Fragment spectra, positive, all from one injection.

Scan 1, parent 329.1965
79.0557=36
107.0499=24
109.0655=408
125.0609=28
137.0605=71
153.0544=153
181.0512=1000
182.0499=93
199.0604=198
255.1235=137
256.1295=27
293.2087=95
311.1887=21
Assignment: C17H29O6+; most likely C17H28O6 as [M+H]+. No structure assigned. Estimated probability 0.82. Elutes at 7.9 min.
Possible structures for C17H28O6 [M+H]+ (probability): 2,3-bis(butoxycarbonyl)cyclohexane-1-carboxylic acid, CCCCOC(=O)C1CCCC(C(=O)O)C1C(=O)OCCCC 15%; 3,5-bis(butoxycarbonyl)cyclohexane-1-carboxylic acid, CCCCOC(=O)C1CC(C(=O)O)CC(C(=O)OCCCC)C1 8%; 3,4-bis(butoxycarbonyl)cyclohexane-1-carboxylic acid, CCCCOC(=O)C1CCC(C(=O)O)CC1C(=O)OCCCC 6%; CC(C)COC(=O)C1CCCC(C(=O)O)C1C(=O)OCC(C)C 6%; 2,6-bis(butoxycarbonyl)cyclohexane-1-carboxylic acid, CCCCOC(=O)C1CCCC(C(=O)OCCCC)C1C(=O)O 4%; not listed 61%
Assigned peaks: 109.0655: C7H9O+; 137.0605: C8H9O2+; 181.0512: C9H9O4+; 255.1235: C13H19O5+

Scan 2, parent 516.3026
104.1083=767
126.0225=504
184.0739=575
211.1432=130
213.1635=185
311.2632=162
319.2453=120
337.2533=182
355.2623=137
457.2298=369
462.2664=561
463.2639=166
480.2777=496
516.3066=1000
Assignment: Fragments with one fitting formula: 104.1083 C5H14NO+. Often a marker: 104.1083 (choline); isomers are possible. Elutes at 7.9 min.

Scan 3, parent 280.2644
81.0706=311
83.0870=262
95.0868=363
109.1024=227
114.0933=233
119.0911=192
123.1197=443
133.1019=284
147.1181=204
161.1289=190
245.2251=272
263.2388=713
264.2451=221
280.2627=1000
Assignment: Mass differences fit NH3 to 263.2388. Fragments with one fitting formula: 109.1024 C8H13+, 95.0868 C7H11+, 83.0870 C6H11+, 81.0706 C6H9+. Elutes at 7.9 min.

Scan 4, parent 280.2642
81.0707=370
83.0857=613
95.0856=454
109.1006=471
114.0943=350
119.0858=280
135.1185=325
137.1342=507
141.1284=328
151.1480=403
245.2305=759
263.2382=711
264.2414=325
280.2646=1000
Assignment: Best ion formula, uncertain: C18H34NO+. Elutes at 8.0 min.

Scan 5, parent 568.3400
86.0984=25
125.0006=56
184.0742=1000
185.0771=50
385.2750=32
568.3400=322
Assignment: Likely the lipid LPC 22:6 (C30H50NO7P, [M+H]+). Estimated probability 0.83. Elutes at 8.1 min.
Assigned peaks: 125.0006: C2H6O4P+; 184.0742: C5H15NO4P+; 568.3400: C30H51NO7P+ (precursor)

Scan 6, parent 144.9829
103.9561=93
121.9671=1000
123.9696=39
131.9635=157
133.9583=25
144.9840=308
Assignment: Reads as inorganic or metal-containing ion. Estimated probability 0.80. Elutes at 8.0 min.

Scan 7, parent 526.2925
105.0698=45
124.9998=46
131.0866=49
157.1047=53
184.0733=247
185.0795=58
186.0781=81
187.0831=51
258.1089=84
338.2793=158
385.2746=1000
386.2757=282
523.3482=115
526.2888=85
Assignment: The ion is C27H45NO7P+. This scan alone may not settle the call. Elutes at 8.0 min.

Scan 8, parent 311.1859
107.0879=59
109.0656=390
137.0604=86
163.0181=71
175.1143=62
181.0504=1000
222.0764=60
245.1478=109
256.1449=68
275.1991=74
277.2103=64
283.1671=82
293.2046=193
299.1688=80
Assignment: Best ion formula, uncertain: C17H27O5+. Estimated probability 0.80. Elutes at 7.9 min.
Assigned peaks: 109.0656: C7H9O+; 137.0604: C8H9O2+; 181.0504: C9H9O4+

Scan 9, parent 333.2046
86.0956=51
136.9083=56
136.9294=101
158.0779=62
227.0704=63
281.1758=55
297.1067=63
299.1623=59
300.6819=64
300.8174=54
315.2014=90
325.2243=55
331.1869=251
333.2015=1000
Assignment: No confident match or formula. Elutes at 7.9 min.

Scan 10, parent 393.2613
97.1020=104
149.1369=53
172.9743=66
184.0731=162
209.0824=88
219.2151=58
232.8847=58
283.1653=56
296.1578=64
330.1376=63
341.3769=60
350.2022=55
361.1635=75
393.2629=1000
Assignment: Fragments with one fitting formula: 97.1020 C7H13+. Elutes at 7.9 min.

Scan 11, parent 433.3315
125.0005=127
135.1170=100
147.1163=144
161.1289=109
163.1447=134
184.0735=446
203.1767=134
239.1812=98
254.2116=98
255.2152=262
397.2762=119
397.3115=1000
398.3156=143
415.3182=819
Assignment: Mass differences fit 2 H2O to 397.3115. Fragments with one fitting formula: 163.1447 C7H19N2O2+, 135.1170 C10H15+. Elutes at 7.9 min.

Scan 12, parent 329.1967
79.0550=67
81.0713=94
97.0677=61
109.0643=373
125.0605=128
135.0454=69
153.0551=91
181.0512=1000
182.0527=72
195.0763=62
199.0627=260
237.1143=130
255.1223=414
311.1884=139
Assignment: Best ion formula, uncertain: C17H29O6+. Another ion of the same compound would help confirm this. Estimated probability 0.71. Elutes at 7.9 min.
Assigned peaks: 79.0550: C6H7+; 81.0713: C6H9+; 125.0605: C7H9O2+; 135.0454: C8H7O2+; 153.0551: C8H9O3+; 181.0512: C9H9O4+; 311.1884: C17H27O5+

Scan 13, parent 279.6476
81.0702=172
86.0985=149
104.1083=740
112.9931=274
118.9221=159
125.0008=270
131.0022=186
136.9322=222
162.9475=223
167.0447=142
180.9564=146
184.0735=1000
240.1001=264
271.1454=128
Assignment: Unknown. Elutes at 8.1 min.

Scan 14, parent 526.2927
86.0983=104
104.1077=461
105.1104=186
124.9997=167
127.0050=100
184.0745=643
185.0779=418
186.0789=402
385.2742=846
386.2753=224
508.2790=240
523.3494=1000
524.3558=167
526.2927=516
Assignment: Mass differences fit C2H8NO4P to 385.2742. Fragments with one fitting formula: 104.1077 C5H14NO+. Often a marker: 104.1077 (choline); isomers are possible. Elutes at 8.1 min.

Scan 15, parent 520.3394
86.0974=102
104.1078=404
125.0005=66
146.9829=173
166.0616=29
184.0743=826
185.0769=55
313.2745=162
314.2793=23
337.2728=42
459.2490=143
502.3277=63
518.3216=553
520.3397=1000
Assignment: Fragments with one fitting formula: 104.1078 C5H14NO+, 86.0974 C5H12N+. Often a marker: 104.1078 (choline); isomers are possible. Elutes at 8.2 min.

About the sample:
Organism: Mus musculus
MS platform: maXis 4G
Preparation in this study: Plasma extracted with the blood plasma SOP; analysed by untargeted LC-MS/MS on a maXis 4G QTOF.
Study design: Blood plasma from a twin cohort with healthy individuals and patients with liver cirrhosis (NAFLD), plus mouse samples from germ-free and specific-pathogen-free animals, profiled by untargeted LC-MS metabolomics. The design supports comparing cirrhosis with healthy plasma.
Sample metadata: group: germ-free mouse
Dataset: Nobel twin study blood plasma
